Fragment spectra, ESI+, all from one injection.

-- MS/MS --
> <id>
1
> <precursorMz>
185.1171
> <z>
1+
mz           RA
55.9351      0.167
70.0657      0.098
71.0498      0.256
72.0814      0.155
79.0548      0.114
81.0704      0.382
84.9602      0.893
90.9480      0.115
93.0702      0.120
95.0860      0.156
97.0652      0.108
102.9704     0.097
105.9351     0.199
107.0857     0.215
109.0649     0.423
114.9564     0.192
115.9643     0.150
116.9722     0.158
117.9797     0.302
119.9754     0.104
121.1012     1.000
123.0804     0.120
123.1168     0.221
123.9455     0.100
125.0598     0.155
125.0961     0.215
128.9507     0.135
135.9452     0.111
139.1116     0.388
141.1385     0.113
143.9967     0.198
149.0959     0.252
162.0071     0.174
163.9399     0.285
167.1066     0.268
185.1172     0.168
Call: C10H17O3+; most likely C10H16O3 as [M+H]+. No structure assigned. Confidence 0.87. RT 2.6 min.
Assigned peaks: 185.1172: C10H17O3+ (precursor) | 167.1066: C10H15O2+ | 149.0959: C10H13O+ | 139.1116: C9H15O+ | 125.0961: C8H13O+ | 125.0598: C7H9O2+ | 123.1168: C9H15+ | 123.0804: C8H11O+ | 121.1012: C9H13+ | 109.0649: C7H9O+ | 107.0857: C8H11+ | 97.0652: C6H9O+ | 95.0860: C7H11+ | 93.0702: C7H9+ | 81.0704: C6H9+ | 79.0548: C6H7+ | 71.0498: C4H7O+

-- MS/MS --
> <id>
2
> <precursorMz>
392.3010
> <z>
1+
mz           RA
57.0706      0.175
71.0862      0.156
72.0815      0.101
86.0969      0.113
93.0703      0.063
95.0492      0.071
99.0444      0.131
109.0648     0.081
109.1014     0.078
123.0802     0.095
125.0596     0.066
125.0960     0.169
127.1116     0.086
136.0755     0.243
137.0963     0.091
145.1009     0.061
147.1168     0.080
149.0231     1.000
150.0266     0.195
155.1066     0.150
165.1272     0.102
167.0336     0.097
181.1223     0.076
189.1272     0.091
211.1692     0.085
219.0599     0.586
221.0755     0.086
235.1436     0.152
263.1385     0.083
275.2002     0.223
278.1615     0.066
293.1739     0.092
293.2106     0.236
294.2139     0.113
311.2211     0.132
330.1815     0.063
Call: By mass alone: 165.1272 C11H17O+, 155.1066 C9H15O2+, 149.0231 C8H5O3+, 147.1168 C11H15+, 145.1009 C11H13+, 137.0963 C9H13O+, 136.0755 C8H10NO+, 127.1116 C8H15O+, 125.0960 C8H13O+, 125.0596 C7H9O2+, 123.0802 C8H11O+, 109.1014 C8H13+, 109.0648 C7H9O+, 99.0444 C5H7O2+, 95.0492 C6H7O+, 93.0703 C7H9+, 86.0969 C5H12N+. No confident formula. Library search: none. RT 2.6 min.

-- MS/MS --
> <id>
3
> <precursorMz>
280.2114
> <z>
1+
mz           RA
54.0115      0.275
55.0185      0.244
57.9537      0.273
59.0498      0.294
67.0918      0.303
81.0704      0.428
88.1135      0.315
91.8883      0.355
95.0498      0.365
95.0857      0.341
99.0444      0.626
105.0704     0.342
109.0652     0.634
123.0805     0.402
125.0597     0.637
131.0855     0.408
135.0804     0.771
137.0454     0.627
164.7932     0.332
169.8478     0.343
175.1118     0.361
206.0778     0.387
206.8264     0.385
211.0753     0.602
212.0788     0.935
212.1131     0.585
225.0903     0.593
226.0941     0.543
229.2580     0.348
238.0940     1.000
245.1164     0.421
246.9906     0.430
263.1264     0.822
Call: Best ion formula, uncertain: C13H30NO5+. This ion alone may not settle the call. RT 2.6 min.

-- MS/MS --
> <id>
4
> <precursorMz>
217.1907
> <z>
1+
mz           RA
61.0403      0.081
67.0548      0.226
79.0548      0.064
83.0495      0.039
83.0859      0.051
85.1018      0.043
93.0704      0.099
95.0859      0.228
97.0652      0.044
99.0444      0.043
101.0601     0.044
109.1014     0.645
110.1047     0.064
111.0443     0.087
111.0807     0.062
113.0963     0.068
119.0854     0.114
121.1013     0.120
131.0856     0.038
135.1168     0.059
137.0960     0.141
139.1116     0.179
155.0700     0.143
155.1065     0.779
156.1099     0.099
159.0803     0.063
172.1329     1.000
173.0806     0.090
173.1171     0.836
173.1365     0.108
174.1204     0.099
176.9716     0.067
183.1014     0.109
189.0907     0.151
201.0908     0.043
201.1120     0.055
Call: Best ion formula, uncertain: C11H25N2O2+. This ion alone may not settle the call. Confidence 0.72. RT 2.7 min.
Assigned peaks: 172.1329: C9H18NO2+ | 139.1116: C9H15O+ | 135.1168: C10H15+ | 121.1013: C9H13+ | 119.0854: C9H11+ | 113.0963: C7H13O+ | 111.0807: C7H11O+ | 111.0443: C6H7O2+ | 109.1014: C8H13+ | 101.0601: C5H9O2+ | 99.0444: C5H7O2+ | 97.0652: C6H9O+ | 95.0859: C7H11+ | 93.0704: C7H9+ | 85.1018: C6H13+ | 83.0859: C6H11+ | 79.0548: C6H7+ | 67.0548: C5H7+

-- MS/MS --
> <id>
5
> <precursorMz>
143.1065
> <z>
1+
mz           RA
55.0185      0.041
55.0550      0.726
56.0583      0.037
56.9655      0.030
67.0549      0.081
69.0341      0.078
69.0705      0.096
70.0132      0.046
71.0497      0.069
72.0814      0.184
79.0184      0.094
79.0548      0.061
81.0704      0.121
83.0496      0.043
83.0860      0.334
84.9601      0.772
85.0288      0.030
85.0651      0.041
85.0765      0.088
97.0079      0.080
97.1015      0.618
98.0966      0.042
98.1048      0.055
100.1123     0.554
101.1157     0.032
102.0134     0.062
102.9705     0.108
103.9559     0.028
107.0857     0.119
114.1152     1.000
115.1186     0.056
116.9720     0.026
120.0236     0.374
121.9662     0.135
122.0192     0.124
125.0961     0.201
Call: The ion is C8H15O2+. May be an in-source fragment. Some main peaks are unassigned, so the spectrum may be mixed. RT 2.7 min.

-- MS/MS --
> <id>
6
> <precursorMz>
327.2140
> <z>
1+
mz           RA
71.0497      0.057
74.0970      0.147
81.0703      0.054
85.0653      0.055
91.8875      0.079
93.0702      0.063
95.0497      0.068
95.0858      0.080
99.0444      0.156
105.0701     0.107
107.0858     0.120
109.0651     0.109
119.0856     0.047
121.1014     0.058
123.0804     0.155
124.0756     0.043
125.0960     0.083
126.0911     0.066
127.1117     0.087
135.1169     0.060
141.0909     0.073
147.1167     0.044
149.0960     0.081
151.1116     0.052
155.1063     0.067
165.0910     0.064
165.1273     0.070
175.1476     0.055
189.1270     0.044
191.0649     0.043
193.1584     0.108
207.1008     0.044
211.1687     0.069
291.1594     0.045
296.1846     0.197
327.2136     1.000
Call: By mass alone: 147.1167 C11H15+, 135.1169 C10H15+, 127.1117 C8H15O+, 126.0911 C7H12NO+, 125.0960 C8H13O+, 124.0756 C7H10NO+, 123.0804 C8H11O+, 121.1014 C9H13+, 119.0856 C9H11+, 109.0651 C7H9O+, 107.0858 C8H11+, 105.0701 C8H9+, 99.0444 C5H7O2+, 95.0858 C7H11+, 95.0497 C6H7O+, 93.0702 C7H9+, 85.0653 C5H9O+, 81.0703 C6H9+. No confident formula. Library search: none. RT 2.7 min.

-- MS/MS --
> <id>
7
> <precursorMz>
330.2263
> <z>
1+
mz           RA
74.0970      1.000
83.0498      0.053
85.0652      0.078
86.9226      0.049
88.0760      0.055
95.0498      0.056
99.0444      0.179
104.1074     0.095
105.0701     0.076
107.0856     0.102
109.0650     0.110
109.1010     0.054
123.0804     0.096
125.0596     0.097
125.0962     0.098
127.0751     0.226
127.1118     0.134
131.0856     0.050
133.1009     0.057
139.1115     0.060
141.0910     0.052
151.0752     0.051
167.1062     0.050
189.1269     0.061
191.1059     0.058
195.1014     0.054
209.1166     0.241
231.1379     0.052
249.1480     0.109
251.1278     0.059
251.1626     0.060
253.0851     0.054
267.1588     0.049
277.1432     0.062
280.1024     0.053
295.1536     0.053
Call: Best ion formula, uncertain: C17H32NO5+. A better scan would help confirm this. Confidence 0.83. RT 2.7 min.
Assigned peaks: 267.1588: C15H23O4+ | 249.1480: C15H21O3+ | 231.1379: C15H19O2+ | 167.1062: C10H15O2+ | 151.0752: C9H11O2+ | 141.0910: C8H13O2+ | 139.1115: C9H15O+ | 133.1009: C10H13+ | 131.0856: C10H11+ | 127.1118: C8H15O+ | 127.0751: C7H11O2+ | 125.0962: C8H13O+ | 125.0596: C7H9O2+ | 123.0804: C8H11O+ | 109.1010: C8H13+ | 109.0650: C7H9O+ | 107.0856: C8H11+ | 105.0701: C8H9+ | 99.0444: C5H7O2+ | 95.0498: C6H7O+ | 85.0652: C5H9O+ | 83.0498: C5H7O+

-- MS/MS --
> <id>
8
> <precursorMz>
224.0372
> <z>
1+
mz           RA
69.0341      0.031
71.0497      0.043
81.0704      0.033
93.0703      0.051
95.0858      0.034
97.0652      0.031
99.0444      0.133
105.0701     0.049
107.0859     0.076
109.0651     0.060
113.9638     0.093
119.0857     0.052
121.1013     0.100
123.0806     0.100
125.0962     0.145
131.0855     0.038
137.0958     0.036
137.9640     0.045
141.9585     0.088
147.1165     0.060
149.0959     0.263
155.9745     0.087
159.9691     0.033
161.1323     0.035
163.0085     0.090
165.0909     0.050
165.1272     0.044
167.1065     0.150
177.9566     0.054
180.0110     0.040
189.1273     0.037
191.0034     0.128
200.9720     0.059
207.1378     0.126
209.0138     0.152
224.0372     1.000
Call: The ion is C10H10NO3S+. A better scan would help confirm this. RT 2.7 min.

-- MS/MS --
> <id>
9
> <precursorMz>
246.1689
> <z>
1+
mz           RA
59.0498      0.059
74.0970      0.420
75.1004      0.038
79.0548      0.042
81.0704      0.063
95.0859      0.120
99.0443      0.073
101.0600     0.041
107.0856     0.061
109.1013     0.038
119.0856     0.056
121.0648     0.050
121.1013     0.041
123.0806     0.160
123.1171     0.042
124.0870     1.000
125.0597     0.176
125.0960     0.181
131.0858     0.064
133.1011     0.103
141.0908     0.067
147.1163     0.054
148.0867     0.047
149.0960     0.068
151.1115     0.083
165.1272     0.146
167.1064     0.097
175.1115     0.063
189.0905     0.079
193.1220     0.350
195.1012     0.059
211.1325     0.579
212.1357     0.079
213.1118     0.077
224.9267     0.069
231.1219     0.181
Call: The ion is C12H24NO4+. Confidence 1.00. RT 2.7 min.
Assigned peaks: 211.1325: C12H19O3+ | 193.1220: C12H17O2+ | 175.1115: C12H15O+ | 167.1064: C10H15O2+ | 165.1272: C11H17O+ | 151.1115: C10H15O+ | 149.0960: C10H13O+ | 147.1163: C11H15+ | 141.0908: C8H13O2+ | 133.1011: C10H13+ | 131.0858: C10H11+ | 125.0960: C8H13O+ | 125.0597: C7H9O2+ | 123.1171: C9H15+ | 123.0806: C8H11O+ | 121.1013: C9H13+ | 121.0648: C8H9O+ | 119.0856: C9H11+ | 107.0856: C8H11+ | 101.0600: C5H9O2+ | 99.0443: C5H7O2+ | 95.0859: C7H11+ | 81.0704: C6H9+ | 79.0548: C6H7+ | 59.0498: C3H7O+

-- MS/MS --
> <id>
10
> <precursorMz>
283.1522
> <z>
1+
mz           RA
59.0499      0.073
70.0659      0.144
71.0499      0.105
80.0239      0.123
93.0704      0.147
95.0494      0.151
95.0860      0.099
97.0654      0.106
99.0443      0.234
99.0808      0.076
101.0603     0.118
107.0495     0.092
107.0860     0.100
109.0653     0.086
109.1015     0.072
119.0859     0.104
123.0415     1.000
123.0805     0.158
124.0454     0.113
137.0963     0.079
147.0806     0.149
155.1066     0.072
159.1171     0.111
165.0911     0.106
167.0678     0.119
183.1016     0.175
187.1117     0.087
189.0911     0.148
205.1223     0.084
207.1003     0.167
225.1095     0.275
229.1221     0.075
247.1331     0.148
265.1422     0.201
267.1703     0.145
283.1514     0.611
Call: Mass differences fit H2O to 265.1422. By mass alone: 165.0911 C10H13O2+, 159.1171 C12H15+, 155.1066 C9H15O2+, 137.0963 C9H13O+, 123.0805 C8H11O+, 119.0859 C9H11+, 109.1015 C8H13+, 107.0860 C8H11+, 101.0603 C5H9O2+, 99.0808 C6H11O+, 99.0443 C5H7O2+, 97.0654 C6H9O+, 95.0860 C7H11+, 93.0704 C7H9+. No confident formula. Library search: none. RT 2.7 min.

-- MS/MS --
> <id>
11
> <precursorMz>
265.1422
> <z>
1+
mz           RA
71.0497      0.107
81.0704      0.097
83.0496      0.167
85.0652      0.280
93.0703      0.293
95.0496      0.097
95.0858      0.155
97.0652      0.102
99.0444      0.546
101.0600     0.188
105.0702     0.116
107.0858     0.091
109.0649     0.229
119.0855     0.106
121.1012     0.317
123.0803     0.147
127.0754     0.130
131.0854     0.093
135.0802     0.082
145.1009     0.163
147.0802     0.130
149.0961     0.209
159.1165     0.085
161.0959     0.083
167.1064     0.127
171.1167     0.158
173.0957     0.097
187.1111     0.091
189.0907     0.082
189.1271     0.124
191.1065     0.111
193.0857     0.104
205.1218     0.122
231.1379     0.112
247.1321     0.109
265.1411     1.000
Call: Mass differences fit H2O to 247.1321, C2H4O2 to 205.1218, C6H10O4 to 119.0855. By mass alone: 171.1167 C13H15+, 161.0959 C11H13O+, 149.0961 C10H13O+, 147.0802 C10H11O+, 145.1009 C11H13+, 135.0802 C9H11O+, 131.0854 C10H11+, 127.0754 C7H11O2+, 123.0803 C8H11O+, 121.1012 C9H13+, 119.0855 C9H11+, 109.0649 C7H9O+, 107.0858 C8H11+, 105.0702 C8H9+, 101.0600 C5H9O2+, 99.0444 C5H7O2+, 97.0652 C6H9O+, 95.0858 C7H11+, 95.0496 C6H7O+, 93.0703 C7H9+, 85.0652 C5H9O+, 83.0496 C5H7O+, 81.0704 C6H9+. No confident formula. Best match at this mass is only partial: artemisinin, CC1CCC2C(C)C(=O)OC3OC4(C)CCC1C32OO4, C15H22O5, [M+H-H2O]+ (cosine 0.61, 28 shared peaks). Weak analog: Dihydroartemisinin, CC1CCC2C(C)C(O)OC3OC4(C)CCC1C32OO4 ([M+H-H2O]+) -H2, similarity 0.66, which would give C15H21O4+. RT 2.8 min.

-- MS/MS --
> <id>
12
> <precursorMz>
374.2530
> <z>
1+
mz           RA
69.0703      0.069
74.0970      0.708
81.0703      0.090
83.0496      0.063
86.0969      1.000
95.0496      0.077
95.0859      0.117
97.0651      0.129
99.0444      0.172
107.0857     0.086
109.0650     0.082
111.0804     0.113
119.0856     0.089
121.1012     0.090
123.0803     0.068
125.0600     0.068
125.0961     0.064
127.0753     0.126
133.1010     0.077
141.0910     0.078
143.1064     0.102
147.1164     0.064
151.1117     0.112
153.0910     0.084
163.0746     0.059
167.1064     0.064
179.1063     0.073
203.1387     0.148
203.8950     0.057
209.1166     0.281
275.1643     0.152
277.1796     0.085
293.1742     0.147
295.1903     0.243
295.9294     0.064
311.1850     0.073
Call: Best ion formula, uncertain: C19H36NO6+. A better scan would help confirm this. Confidence 0.88. RT 2.8 min.
Assigned peaks: 311.1850: C17H27O5+ | 295.1903: C17H27O4+ | 293.1742: C17H25O4+ | 277.1796: C17H25O3+ | 275.1643: C17H23O3+ | 179.1063: C11H15O2+ | 167.1064: C10H15O2+ | 163.0746: C10H11O2+ | 153.0910: C9H13O2+ | 151.1117: C10H15O+ | 147.1164: C11H15+ | 143.1064: C8H15O2+ | 141.0910: C8H13O2+ | 133.1010: C10H13+ | 127.0753: C7H11O2+ | 125.0961: C8H13O+ | 125.0600: C7H9O2+ | 123.0803: C8H11O+ | 121.1012: C9H13+ | 119.0856: C9H11+ | 111.0804: C7H11O+ | 109.0650: C7H9O+ | 107.0857: C8H11+ | 99.0444: C5H7O2+ | 97.0651: C6H9O+ | 95.0859: C7H11+ | 95.0496: C6H7O+ | 86.0969: C5H12N+ | 83.0496: C5H7O+ | 81.0703: C6H9+ | 74.0970: C4H12N+ | 69.0703: C5H9+

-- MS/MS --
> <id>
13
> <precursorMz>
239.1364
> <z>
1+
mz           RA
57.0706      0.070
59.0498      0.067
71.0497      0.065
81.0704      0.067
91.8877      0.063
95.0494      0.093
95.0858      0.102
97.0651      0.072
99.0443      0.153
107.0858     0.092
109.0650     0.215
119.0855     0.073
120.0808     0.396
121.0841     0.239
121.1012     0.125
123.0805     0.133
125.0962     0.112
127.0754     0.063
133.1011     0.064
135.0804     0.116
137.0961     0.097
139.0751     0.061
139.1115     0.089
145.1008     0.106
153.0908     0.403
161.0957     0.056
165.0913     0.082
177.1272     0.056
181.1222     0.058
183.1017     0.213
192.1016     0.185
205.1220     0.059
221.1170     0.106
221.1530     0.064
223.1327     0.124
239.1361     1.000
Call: Best ion formula, uncertain: C10H20N2NaO3+. This ion alone may not settle the call. Confidence 0.89. RT 2.8 min.
Assigned peaks: 239.1361: C10H20N2NaO3+ (precursor) | 183.1017: C10H15O3+ | 165.0913: C10H13O2+ | 153.0908: C9H13O2+ | 139.1115: C9H15O+ | 139.0751: C8H11O2+ | 137.0961: C9H13O+ | 135.0804: C9H11O+ | 127.0754: C7H11O2+ | 125.0962: C8H13O+ | 123.0805: C8H11O+ | 121.1012: C9H13+ | 120.0808: C8H10N+ | 119.0855: C9H11+ | 109.0650: C7H9O+ | 107.0858: C8H11+ | 99.0443: C5H7O2+ | 97.0651: C6H9O+ | 95.0858: C7H11+ | 95.0494: C6H7O+ | 81.0704: C6H9+ | 71.0497: C4H7O+ | 59.0498: C3H7O+ | 57.0706: C4H9+

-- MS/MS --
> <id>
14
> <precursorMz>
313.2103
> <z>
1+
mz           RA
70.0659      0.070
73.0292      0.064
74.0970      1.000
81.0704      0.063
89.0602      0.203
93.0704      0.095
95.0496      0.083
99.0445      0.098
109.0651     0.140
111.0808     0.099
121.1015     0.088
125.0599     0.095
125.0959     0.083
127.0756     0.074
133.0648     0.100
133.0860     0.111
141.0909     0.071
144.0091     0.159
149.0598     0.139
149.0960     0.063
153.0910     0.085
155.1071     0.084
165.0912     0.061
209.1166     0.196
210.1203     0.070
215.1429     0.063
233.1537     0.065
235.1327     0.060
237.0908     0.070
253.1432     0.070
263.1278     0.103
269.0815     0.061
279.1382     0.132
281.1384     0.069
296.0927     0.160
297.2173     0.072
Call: By mass alone: 153.0910 C9H13O2+, 149.0960 C10H13O+, 141.0909 C8H13O2+, 133.0860 C6H13O3+, 125.0959 C8H13O+, 111.0808 C7H11O+, 109.0651 C7H9O+, 99.0445 C5H7O2+, 95.0496 C6H7O+, 93.0704 C7H9+, 89.0602 C4H9O2+, 74.0970 C4H12N+. No confident formula. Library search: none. RT 2.8 min.

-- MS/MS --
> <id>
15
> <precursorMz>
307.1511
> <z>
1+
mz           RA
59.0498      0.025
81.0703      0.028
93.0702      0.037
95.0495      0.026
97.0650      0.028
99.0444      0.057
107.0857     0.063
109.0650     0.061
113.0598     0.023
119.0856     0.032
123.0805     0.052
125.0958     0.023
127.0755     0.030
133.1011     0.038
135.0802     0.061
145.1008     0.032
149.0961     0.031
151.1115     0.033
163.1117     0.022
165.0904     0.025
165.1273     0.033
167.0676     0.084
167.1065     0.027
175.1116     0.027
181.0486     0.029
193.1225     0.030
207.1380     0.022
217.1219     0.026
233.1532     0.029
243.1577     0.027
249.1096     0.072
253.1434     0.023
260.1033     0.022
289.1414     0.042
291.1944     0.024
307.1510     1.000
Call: C15H24NaO5+; most likely C15H24O5 as [M+Na]+. No structure assigned. Confidence 0.74. RT 2.8 min.
Assigned peaks: 307.1510: C15H24NaO5+ (precursor) | 289.1414: C15H22NaO4+ | 253.1434: C14H21O4+ | 249.1096: C12H18NaO4+ | 233.1532: C15H21O2+ | 217.1219: C14H17O2+ | 207.1380: C13H19O2+ | 193.1225: C12H17O2+ | 175.1116: C12H15O+ | 167.1065: C10H15O2+ | 167.0676: C7H12NaO3+ | 165.1273: C11H17O+ | 165.0904: C10H13O2+ | 163.1117: C11H15O+ | 151.1115: C10H15O+ | 149.0961: C10H13O+ | 145.1008: C11H13+ | 135.0802: C9H11O+ | 133.1011: C10H13+ | 127.0755: C7H11O2+ | 125.0958: C8H13O+ | 123.0805: C8H11O+ | 119.0856: C9H11+ | 113.0598: C6H9O2+ | 109.0650: C7H9O+ | 107.0857: C8H11+ | 99.0444: C5H7O2+ | 97.0650: C6H9O+ | 95.0495: C6H7O+ | 93.0702: C7H9+ | 81.0703: C6H9+ | 59.0498: C3H7O+

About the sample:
Species: Homo sapiens
MS platform: Q Exactive
Study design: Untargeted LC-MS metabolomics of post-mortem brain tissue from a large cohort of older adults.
Material: brain tissue
Study: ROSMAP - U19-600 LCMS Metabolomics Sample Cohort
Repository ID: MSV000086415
